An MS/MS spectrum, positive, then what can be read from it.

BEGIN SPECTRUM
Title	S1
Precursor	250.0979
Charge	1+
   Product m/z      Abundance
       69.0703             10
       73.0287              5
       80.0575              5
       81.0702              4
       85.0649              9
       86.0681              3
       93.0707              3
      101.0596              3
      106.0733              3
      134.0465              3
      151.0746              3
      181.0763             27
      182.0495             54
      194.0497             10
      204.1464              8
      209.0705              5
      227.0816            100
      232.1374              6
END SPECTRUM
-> Fragments with one fitting formula: 85.0649 C5H9O+, 69.0703 C5H9+. RT 4.4 min.

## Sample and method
Source given for the study: environmental samples
Acquired on: Q Exactive
Study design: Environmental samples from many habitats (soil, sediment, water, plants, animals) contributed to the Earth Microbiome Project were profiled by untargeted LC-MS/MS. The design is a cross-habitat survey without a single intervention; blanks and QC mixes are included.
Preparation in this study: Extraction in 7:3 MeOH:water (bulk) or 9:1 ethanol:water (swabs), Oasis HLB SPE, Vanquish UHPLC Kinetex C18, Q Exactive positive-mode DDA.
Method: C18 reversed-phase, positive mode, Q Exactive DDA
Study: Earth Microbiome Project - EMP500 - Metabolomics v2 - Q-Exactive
